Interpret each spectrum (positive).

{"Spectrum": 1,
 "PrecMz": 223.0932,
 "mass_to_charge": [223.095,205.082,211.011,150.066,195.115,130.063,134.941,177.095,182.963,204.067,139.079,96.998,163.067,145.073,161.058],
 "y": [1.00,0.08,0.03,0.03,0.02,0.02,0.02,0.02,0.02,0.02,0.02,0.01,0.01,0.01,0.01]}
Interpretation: Ion formula C10H16NaO4+; adduct and structure open. This scan alone may not settle the call. Observed at 82 s.

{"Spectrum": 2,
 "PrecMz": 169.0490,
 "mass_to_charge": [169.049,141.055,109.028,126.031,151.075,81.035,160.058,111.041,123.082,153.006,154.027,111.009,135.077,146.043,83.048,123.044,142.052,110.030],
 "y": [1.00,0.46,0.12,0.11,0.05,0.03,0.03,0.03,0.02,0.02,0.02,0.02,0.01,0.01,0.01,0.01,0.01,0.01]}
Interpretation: C8H9O4+; most likely C8H8O4 as [M+H]+. No structure assigned. This scan alone may not settle the call. Confidence 0.88. Observed at 86 s.
Possible structures for C8H8O4 [M+H]+ (probability): 2,6-Dimethoxyquinone, COC1=CC(=O)C=C(OC)C1=O, p=10%; 3-methoxy-6-methylcyclohex-5-ene-1,2,4-trione, COC1C(=O)C=C(C)C(=O)C1=O, p=10%; 3-hydroxy-4-methoxy-6-oxocyclohexa-2,4-diene-1-carbaldehyde, COC1=CC(=O)C(C=O)C=C1O, p=5%; not listed, p=75%
Peaks: 109.028 C6H5O2+ loss of C2H4O2; 126.031 C6H6O3+•; 141.055 C7H9O3+ loss of CO; 169.049 C8H9O4+ precursor

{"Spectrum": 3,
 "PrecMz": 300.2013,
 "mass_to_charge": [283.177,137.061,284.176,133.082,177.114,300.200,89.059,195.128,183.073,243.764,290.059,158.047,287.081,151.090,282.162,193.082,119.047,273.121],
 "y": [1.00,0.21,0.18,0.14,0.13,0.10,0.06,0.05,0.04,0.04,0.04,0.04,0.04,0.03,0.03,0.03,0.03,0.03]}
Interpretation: Ion formula probably C12H30NO7+. This scan alone may not settle the call. Observed at 84 s.

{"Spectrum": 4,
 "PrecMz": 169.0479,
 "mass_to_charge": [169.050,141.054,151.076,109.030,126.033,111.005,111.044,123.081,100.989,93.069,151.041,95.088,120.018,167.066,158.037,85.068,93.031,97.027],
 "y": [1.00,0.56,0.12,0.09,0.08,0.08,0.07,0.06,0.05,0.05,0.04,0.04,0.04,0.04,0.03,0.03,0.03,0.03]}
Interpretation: Losses from the precursor: CO to 141.054. By mass alone: 111.044 C6H7O2+, 93.069 C7H9+. No formula scored well. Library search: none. Observed at 80 s.

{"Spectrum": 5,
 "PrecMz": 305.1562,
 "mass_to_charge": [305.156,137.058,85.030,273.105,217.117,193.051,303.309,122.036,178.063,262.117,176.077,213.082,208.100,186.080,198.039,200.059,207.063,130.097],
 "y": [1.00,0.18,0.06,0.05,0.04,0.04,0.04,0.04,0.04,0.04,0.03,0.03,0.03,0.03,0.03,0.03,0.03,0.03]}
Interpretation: Ion formula probably C12H26NaO7+. This ion alone may not settle the call. Observed at 80 s.

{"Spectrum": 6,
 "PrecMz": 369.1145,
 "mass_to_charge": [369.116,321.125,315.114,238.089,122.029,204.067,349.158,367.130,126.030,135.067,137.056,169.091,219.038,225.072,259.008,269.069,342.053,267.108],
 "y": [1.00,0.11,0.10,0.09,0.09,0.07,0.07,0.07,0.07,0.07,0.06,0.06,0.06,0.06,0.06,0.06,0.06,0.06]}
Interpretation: Ion formula probably C15H22NaO9+. This scan alone may not settle the call. Observed at 94 s.

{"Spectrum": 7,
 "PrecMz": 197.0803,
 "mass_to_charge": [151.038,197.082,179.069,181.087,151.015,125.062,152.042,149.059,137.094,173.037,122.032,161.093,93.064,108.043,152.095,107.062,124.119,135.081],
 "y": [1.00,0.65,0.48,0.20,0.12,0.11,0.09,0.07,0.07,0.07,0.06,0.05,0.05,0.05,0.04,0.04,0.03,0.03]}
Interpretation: C10H13O4+; most likely C10H12O4 as [M+H]+. No structure assigned. Likely class: Organooxygen compounds. This scan alone may not settle the call. Confidence 0.91. Observed at 107 s.
Possible structures for C10H12O4 [M+H]+ (probability): beta-Hydroxypropiovanillone, COc1cc(C(=O)CCO)ccc1O, p=11%; not listed, p=89%
Peaks: 149.059 C9H9O2+ loss of CH4O2; 151.038 C8H7O3+ loss of C2H6O; 179.069 C10H11O3+ loss of H2O; 197.082 C10H13O4+ precursor

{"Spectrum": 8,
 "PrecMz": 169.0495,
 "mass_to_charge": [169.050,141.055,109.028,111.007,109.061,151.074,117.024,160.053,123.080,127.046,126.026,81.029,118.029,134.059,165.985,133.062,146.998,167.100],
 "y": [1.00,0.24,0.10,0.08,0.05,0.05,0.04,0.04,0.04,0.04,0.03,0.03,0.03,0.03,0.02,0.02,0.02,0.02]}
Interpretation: C8H9O4+; most likely C8H8O4 as [M+H]+. No structure assigned. Confidence 0.87. Observed at 81 s.
Possible structures for C8H8O4 [M+H]+ (probability): 2,6-Dimethoxyquinone, COC1=CC(=O)C=C(OC)C1=O, p=19%; 3-hydroxy-4-methoxy-6-oxocyclohexa-2,4-diene-1-carbaldehyde, COC1=CC(=O)C(C=O)C=C1O, p=9%; not listed, p=72%
Peaks: 109.028 C6H5O2+ loss of C2H4O2; 111.007 C5H3O3+ loss of C3H6O; 141.055 C7H9O3+ loss of CO; 169.050 C8H9O4+ precursor

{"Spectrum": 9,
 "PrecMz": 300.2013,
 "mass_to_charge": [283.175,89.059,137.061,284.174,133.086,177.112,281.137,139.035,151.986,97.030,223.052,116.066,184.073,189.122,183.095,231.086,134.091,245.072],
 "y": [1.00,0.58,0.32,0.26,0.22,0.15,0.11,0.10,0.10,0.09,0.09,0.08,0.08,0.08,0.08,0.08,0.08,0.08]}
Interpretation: [M+NH4]+ of C12H26O7; best candidate, uncertain: Hexaethylene glycol, OCCOCCOCCOCCOCCOCCO. Confidence 0.58. Observed at 83 s.
Possible structures for C12H26O7 [M+NH4]+ (probability): Hexaethylene glycol, OCCOCCOCCOCCOCCOCCO, p=58%; not listed, p=42%
Peaks: 89.059 C4H9O2+; 133.086 C6H13O3+ loss of C6H17NO4; 283.175 C12H27O7+ loss of NH3

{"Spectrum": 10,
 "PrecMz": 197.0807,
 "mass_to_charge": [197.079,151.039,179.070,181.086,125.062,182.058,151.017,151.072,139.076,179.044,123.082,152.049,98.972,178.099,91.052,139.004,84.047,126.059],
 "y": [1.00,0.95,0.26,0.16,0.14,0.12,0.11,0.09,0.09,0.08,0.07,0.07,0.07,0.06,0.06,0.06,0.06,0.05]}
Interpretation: C10H13O4+; most likely C10H12O4 as [M+H]+. No structure assigned. Confidence 0.83. Observed at 107 s.
Possible structures for C10H12O4 [M+H]+ (probability): 6-(1-hydroxypropan-2-yl)-1,3-benzodioxol-5-ol, CC(CO)c1cc2c(cc1O)OCO2, p=14%; 7-(2-hydroxypropyl)-1,3-benzodioxol-5-ol, CC(O)Cc1cc(O)cc2c1OCO2, p=4%; not listed, p=82%
Peaks: 151.039 C8H7O3+ loss of C2H6O; 179.070 C10H11O3+ loss of H2O; 182.058 C9H10O4+•; 197.079 C10H13O4+ precursor

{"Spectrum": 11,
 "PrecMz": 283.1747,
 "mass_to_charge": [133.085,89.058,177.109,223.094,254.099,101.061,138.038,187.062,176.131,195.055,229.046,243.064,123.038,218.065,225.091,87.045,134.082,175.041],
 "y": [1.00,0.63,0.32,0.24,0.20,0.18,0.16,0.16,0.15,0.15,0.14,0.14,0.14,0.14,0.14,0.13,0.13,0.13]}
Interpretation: [M+H]+ of C12H26O7; best candidate, uncertain: Hexaethylene glycol, OCCOCCOCCOCCOCCOCCO. Observed at 83 s.

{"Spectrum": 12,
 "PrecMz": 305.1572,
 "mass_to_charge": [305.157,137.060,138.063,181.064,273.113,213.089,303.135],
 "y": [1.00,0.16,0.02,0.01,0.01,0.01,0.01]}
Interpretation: [M+Na]+ of C12H26O7; best candidate, uncertain: Hexaethylene glycol, OCCOCCOCCOCCOCCOCCO. This ion alone may not settle the call. Confidence 0.52. Observed at 102 s.
Peaks: 137.060 C8H9O2+ loss of C4H17NaO5; 305.157 C12H26NaO7+ precursor

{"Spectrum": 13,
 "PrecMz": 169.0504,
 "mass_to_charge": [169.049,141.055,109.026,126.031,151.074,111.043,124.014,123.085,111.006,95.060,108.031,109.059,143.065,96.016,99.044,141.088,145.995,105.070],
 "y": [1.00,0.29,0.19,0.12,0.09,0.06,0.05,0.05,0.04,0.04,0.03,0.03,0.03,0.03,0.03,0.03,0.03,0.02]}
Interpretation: Ion formula C8H9O4+; adduct and structure open. This scan alone may not settle the call. Observed at 81 s.

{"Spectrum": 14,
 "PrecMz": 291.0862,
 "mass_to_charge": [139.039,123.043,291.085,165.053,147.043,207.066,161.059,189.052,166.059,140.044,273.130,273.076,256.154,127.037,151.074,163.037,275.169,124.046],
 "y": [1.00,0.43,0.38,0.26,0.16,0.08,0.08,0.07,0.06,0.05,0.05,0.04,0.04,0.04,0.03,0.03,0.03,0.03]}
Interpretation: [M+H]+ of C15H14O6; a weak lead is epicatechin, Oc1cc(O)c2c(c1)OC(c1ccc(O)c(O)c1)C(O)C2 or something close to it. This scan alone may not settle the call. Confidence 0.52. Observed at 79 s.
Possible structures for C15H14O6 [M+H]+ (probability): epicatechin, Oc1cc(O)c2c(c1)OC(c1ccc(O)c(O)c1)C(O)C2, p=32%; O=C1C=CC(C2Oc3cc(O)cc(O)c3CC2O)CC1=O, p=8%; Oc1cc(O)c2c(c1)OC(c1cc(O)c(O)c(O)c1)CC2, p=4%; not listed, p=56%
Peaks: 123.043 C7H7O2+ loss of C8H8O4; 139.039 C7H7O3+ loss of C8H8O3; 147.043 C9H7O2+ loss of C6H8O4; 161.059 C10H9O2+ loss of C5H6O4; 207.066 C11H11O4+ loss of C4H4O2; 291.085 C15H15O6+ precursor

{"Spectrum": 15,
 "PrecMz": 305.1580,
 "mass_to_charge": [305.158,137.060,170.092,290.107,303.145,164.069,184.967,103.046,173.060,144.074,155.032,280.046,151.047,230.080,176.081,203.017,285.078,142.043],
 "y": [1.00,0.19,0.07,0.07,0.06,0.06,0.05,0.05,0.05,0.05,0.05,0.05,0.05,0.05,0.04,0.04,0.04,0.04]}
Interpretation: Ion formula probably C12H26NaO7+. This ion alone may not settle the call. Observed at 79 s.

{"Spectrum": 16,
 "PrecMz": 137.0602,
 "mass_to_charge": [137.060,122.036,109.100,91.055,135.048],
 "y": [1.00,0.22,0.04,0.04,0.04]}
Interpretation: C8H9O2+; most likely C8H8O2 as [M+H]+. No structure assigned. This scan alone may not settle the call. Confidence 0.75. Observed at 101 s.
Peaks: 122.036 C7H6O2+•; 137.060 C8H9O2+ precursor

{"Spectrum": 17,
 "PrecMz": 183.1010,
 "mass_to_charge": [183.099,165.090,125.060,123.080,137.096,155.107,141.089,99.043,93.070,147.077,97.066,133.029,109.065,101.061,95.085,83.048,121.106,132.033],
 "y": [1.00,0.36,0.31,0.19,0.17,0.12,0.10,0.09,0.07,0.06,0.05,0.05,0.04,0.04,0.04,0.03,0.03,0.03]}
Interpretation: Losses from the precursor: H2O to 165.090, CO to 155.107, CH2O2 to 137.096, C2H4O2 to 123.080. By mass alone: 155.107 C9H15O2+, 137.096 C9H13O+, 125.060 C7H9O2+, 109.065 C7H9O+, 93.070 C7H9+. No formula scored well. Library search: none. Observed at 79 s.

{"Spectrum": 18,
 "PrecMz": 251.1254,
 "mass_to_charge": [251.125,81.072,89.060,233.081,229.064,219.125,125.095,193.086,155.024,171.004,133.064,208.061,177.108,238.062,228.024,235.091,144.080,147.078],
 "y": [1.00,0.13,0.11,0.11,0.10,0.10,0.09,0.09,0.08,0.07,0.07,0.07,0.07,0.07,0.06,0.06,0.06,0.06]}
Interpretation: Ion formula probably C12H20NaO4+. This scan alone may not settle the call. Observed at 101 s.

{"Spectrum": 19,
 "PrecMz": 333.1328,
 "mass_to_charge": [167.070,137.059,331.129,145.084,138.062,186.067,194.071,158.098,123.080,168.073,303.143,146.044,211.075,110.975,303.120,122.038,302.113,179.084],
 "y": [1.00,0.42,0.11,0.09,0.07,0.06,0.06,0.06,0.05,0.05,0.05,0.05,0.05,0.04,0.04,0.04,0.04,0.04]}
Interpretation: Ion formula probably C18H21O6+. Confidence 0.83. Observed at 104 s.
Peaks: 123.080 C8H11O+; 137.059 C8H9O2+ loss of C10H12O4; 167.070 C9H11O3+ loss of C9H10O3; 211.075 C14H11O2+ loss of C4H10O4

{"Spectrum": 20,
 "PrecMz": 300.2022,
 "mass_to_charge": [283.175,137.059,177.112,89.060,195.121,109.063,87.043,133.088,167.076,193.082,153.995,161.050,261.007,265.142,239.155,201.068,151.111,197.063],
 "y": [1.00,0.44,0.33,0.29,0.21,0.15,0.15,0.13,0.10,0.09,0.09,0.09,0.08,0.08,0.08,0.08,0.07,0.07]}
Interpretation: [M+NH4]+ of C12H26O7; best candidate, uncertain: Hexaethylene glycol, OCCOCCOCCOCCOCCOCCO. This scan alone may not settle the call. Confidence 0.52. Observed at 82 s.
Possible structures for C12H26O7 [M+NH4]+ (probability): Hexaethylene glycol, OCCOCCOCCOCCOCCOCCO, p=52%; not listed, p=48%
Peaks: 87.043 C4H7O2+; 89.060 C4H9O2+; 137.059 C8H9O2+ loss of C4H21NO5; 151.111 C10H15O+ loss of C2H15NO6; 283.175 C12H27O7+ loss of NH3

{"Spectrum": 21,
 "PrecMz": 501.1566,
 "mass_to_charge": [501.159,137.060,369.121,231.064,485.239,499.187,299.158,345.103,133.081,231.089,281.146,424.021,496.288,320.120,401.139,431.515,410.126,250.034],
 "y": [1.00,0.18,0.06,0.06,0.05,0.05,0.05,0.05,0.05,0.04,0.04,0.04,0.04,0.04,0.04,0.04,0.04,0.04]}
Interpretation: Ion formula probably C20H30NaO13+. This scan alone may not settle the call. Observed at 98 s.

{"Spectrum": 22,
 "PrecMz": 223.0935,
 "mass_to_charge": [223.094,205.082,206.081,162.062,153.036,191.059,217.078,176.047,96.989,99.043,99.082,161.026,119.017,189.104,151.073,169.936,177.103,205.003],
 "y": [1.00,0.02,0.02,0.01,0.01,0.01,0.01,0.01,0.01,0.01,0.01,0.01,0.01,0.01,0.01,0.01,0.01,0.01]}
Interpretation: Ion formula probably C10H16NaO4+. This scan alone may not settle the call. Observed at 81 s.

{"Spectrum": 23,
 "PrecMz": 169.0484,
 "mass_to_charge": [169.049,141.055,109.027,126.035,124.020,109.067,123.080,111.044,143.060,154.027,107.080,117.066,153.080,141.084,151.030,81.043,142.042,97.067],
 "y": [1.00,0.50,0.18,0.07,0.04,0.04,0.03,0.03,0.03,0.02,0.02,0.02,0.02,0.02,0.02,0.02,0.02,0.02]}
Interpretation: C8H9O4+; most likely C8H8O4 as [M+H]+. No structure assigned. Confidence 0.76. Observed at 89 s.
Peaks: 111.044 C6H7O2+ loss of C2H2O2; 141.055 C7H9O3+ loss of CO; 169.049 C8H9O4+ precursor

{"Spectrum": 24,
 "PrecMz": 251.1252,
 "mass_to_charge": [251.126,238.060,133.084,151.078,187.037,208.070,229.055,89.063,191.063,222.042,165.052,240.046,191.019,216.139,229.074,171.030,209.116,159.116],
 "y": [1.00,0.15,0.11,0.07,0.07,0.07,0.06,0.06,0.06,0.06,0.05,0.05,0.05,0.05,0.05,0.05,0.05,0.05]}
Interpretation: Ion formula probably C12H20NaO4+. This scan alone may not settle the call. Observed at 102 s.

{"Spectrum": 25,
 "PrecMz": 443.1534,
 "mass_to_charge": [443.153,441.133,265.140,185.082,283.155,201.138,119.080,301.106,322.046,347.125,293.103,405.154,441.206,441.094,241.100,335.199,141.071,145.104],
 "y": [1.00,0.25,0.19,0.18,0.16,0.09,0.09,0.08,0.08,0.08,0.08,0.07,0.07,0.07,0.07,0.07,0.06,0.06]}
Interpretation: No formula scored well. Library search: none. Observed at 94 s.
